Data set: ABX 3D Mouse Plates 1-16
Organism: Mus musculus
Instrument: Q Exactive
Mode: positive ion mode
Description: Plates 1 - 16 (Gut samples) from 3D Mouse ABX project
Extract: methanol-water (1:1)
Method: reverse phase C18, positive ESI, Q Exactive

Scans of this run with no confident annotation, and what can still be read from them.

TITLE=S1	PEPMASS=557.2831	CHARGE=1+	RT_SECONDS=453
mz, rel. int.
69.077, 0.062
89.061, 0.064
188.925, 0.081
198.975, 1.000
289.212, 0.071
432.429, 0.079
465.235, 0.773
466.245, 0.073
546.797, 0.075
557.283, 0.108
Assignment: Ranked ion formulas (unconfirmed): C28H42N2NaO8+ 0.25. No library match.

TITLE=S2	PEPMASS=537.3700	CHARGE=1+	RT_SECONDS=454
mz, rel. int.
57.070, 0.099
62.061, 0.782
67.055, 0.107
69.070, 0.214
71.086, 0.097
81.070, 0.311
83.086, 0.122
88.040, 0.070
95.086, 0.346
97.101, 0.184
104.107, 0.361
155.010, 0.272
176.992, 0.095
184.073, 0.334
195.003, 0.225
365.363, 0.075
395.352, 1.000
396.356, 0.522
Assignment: Fragments with one fitting formula: 104.107 C5H14NO+, 97.101 C7H13+, 95.086 C7H11+, 88.040 C3H6NO2+, 83.086 C6H11+, 81.070 C6H9+, 71.086 C5H11+, 69.070 C5H9+, 67.055 C5H7+, 62.061 C2H8NO+, 57.070 C4H9+. No confident formula. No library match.

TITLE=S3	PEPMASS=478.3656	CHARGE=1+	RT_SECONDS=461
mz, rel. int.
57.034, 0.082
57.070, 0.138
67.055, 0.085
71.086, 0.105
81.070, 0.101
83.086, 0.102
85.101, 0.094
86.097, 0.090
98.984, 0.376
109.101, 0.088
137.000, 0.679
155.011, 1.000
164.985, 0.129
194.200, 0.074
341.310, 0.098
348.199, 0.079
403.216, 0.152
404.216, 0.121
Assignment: Best ion formula, uncertain: C25H53NO5P+. This ion alone may not settle the call.
Peak assignments: 57.034 C3H5O+; 57.070 C4H9+; 67.055 C5H7+; 71.086 C5H11+; 81.070 C6H9+; 83.086 C6H11+; 85.101 C6H13+; 86.097 C5H12N+; 98.984 H4O4P+; 109.101 C8H13+; 137.000 C3H6O4P+; 155.011 C3H8O5P+

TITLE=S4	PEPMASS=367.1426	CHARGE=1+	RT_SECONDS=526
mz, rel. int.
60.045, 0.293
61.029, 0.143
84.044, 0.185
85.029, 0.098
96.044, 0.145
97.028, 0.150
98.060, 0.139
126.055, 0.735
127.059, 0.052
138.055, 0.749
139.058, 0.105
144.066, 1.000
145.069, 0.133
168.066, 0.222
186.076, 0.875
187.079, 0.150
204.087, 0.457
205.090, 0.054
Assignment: Ion C14H24NO10+, likely [M+H-H2O]+ of C14H25NO11; structure open. Likely class: Organooxygen compounds. The selected precursor is its M+1 isotope peak.
